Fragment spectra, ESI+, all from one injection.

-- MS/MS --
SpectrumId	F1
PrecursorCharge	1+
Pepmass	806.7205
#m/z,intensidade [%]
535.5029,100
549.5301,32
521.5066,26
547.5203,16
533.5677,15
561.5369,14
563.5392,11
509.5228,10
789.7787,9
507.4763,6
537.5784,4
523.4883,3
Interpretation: Ion formula C50H96NO6+; adduct and structure open. A better scan would help confirm this. Much of the strong signal is not assigned to this ion. Observed at 27.1 min.

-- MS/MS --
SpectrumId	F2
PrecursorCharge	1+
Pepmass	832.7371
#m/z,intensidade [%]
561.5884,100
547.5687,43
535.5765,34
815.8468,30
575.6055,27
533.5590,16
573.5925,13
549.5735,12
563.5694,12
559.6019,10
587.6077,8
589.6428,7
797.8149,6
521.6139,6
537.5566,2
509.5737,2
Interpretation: Ion formula C52H98NO6+; adduct and structure open. A better scan would help confirm this. Observed at 27.2 min.

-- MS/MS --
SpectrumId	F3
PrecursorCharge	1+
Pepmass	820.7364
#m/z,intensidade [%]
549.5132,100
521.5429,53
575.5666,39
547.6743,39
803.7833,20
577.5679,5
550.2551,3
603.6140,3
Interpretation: Ion formula probably C51H98NO6+. Observed at 27.2 min.

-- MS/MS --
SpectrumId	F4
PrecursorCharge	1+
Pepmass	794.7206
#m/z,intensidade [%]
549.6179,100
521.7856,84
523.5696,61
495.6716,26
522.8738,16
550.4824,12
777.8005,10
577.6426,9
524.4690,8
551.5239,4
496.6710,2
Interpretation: Ion formula probably C49H96NO6+. A better scan would help confirm this. (p = 0.79). Observed at 27.2 min.
Fragment ions: 524.4690 C32H62NO4+; 550.4824 C34H64NO4+

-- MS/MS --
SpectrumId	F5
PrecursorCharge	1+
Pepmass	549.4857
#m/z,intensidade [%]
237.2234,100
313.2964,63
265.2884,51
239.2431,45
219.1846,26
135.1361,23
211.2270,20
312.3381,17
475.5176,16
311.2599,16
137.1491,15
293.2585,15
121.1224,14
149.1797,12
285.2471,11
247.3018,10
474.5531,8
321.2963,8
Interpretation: Ion formula probably C35H65O4+. A better scan would help confirm this. Observed at 27.2 min.

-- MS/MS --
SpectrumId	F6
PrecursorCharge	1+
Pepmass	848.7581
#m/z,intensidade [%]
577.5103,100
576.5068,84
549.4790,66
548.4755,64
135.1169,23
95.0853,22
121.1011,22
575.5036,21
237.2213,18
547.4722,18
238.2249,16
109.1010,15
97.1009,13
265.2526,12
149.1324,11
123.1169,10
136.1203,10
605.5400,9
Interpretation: Small ions: 149.1324 C11H17+, 135.1169 C10H15+, 123.1169 C9H15+, 121.1011 C9H13+, 109.1010 C8H13+, 97.1009 C7H13+, 95.0853 C7H11+. Observed at 27.2 min.

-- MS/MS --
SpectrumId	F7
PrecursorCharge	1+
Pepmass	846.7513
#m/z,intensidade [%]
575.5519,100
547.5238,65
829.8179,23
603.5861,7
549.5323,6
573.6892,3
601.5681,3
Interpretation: Ion formula probably C53H100NO6+. A better scan would help confirm this. Observed at 27.3 min.

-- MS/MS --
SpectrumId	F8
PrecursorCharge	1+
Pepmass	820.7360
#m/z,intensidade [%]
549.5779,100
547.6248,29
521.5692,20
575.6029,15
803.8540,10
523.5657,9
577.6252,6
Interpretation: Ion formula C51H98NO6+; adduct and structure open. A better scan would help confirm this. Observed at 27.3 min.

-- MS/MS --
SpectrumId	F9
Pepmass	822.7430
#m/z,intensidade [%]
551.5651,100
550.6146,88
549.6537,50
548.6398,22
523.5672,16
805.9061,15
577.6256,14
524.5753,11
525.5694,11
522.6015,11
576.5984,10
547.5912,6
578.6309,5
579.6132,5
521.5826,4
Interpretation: Ion formula C51H98NO6+; adduct and structure open. The selected precursor is its M+2 isotope peak. Observed at 27.4 min.

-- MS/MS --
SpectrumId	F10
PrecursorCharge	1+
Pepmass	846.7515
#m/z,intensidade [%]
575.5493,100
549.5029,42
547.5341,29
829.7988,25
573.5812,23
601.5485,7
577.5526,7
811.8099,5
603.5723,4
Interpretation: Ion formula probably C53H100NO6+. A better scan would help confirm this. Observed at 27.4 min.

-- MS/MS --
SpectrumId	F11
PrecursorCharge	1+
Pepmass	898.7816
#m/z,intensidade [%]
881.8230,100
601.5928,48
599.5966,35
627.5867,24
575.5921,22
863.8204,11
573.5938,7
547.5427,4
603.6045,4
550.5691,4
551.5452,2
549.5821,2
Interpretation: Ion formula probably C57H104NO6+. A better scan would help confirm this. Observed at 27.4 min.

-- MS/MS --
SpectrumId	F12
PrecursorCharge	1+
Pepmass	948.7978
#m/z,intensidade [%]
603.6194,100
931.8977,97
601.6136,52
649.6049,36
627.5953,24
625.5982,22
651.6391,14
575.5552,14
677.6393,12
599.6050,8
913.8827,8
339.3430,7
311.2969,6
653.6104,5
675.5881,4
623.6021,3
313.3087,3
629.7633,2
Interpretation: Ion formula C61H106NO6+; adduct and structure open. A better scan would help confirm this. Observed at 27.4 min.

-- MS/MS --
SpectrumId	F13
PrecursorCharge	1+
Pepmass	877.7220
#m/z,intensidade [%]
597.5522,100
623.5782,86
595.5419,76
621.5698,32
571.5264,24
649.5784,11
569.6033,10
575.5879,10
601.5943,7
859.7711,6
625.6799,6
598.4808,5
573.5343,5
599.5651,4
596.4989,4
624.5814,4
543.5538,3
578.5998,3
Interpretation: Ion formula C55H98NaO6+; adduct and structure open. Class: Glycerolipids. A better scan would help confirm this. (p = 0.95). Observed at 27.5 min.
Fragment ions: 569.6033 C41H77+; 623.5782 C43H75O2+; 649.5784 C41H77O5+

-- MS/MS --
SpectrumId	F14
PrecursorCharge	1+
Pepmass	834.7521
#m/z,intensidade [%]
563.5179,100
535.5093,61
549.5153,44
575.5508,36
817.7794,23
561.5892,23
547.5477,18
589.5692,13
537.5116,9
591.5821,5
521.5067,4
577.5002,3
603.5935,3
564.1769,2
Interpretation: Ion formula probably C52H100NO6+. Observed at 27.5 min.

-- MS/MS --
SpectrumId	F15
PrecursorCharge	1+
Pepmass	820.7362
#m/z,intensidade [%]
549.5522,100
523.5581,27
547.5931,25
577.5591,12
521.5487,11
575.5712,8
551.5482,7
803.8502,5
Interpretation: Ion formula probably C51H98NO6+. A better scan would help confirm this. Observed at 27.5 min.

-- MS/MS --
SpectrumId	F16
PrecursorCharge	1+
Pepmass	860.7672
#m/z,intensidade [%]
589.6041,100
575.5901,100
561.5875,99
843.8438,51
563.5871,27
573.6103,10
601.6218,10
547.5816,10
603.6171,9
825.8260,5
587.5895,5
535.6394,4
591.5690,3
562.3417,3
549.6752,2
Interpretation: Ion formula probably C54H102NO6+. Observed at 27.5 min.

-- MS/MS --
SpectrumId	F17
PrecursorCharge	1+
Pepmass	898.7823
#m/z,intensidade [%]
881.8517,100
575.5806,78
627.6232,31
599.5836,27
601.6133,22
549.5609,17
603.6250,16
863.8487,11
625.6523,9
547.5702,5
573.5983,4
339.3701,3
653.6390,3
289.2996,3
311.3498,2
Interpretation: Ion formula probably C57H104NO6+. Observed at 27.6 min.

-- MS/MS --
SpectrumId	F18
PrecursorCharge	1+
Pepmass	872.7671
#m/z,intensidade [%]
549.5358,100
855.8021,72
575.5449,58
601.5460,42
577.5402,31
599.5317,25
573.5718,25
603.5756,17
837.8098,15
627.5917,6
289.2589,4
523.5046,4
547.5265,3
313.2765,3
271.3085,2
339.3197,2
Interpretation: Ion formula probably C55H102NO6+. Observed at 27.6 min.

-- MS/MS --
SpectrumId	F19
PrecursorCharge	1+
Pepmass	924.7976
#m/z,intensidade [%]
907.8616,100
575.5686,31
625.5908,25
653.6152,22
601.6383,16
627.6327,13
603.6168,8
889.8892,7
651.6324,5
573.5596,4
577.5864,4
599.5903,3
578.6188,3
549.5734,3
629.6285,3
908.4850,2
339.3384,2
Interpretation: Ion formula probably C59H106NO6+. Observed at 27.6 min.

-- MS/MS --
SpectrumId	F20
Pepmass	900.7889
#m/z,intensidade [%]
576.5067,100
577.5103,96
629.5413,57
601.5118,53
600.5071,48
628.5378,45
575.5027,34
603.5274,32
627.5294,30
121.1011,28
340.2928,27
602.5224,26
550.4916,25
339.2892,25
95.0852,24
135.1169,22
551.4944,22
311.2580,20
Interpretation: Ion formula probably C57H104NO6+. The selected precursor is its M+2 isotope peak. Observed at 27.6 min.

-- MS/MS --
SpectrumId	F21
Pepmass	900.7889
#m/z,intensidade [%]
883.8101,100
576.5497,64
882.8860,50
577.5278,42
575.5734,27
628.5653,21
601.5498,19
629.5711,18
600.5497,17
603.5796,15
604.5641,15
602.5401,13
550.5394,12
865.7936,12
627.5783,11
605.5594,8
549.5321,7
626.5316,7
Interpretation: Ion formula probably C57H104NO6+. The selected precursor is its M+2 isotope peak. Observed at 27.6 min.

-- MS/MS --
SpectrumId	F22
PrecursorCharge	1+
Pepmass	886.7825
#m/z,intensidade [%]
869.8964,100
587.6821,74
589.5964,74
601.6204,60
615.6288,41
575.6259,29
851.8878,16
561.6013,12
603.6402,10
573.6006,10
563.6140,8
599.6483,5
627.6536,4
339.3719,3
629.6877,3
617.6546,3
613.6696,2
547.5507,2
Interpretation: Ion formula probably C56H104NO6+. Observed at 27.6 min.

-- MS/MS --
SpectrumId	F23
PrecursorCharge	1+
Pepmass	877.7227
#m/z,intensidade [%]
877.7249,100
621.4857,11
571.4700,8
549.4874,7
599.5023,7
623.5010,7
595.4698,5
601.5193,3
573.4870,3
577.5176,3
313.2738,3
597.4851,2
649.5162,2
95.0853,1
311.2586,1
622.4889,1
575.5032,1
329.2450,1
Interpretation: Ion formula probably C55H98NaO6+. Observed at 27.6 min.
Fragment ions: 95.0853 C7H11+; 311.2586 C19H35O3+; 313.2738 C19H37O3+; 329.2450 C20H34NaO2+; 549.4874 C35H65O4+; 575.5032 C37H67O4+; 601.5193 C39H69O4+; 621.4857 C39H66NaO4+; 649.5162 C41H70NaO4+; 877.7249 precursor

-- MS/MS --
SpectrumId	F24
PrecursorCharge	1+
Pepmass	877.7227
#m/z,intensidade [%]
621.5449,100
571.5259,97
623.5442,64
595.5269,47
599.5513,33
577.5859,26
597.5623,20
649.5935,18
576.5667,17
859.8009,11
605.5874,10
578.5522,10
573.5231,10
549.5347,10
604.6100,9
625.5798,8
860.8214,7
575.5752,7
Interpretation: Ion formula probably C55H98NaO6+. Observed at 27.6 min.
Fragment ions: 597.5623 C41H73O2+; 605.5874 C40H77O3+; 649.5935 C45H77O2+

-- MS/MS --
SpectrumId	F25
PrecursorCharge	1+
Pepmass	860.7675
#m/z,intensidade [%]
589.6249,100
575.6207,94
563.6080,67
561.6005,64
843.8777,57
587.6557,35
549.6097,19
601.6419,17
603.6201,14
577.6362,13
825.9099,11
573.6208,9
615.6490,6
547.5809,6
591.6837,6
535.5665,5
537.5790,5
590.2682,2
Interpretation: Ion formula probably C54H102NO6+. Observed at 27.7 min.

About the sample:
Organism: Homo sapiens
Acquired on: LTQ Orbitrap Velos
Extract: chloroform/methanol lipid phase (MPLEx)
Treatment: Ebola virus infection
Method: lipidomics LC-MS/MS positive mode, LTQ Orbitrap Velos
Time: 0 h
Material: hepatocarcinoma cell line cells
Dataset: Hepatocarcinoma cell line Lipidome response to Ebola (GNPS)
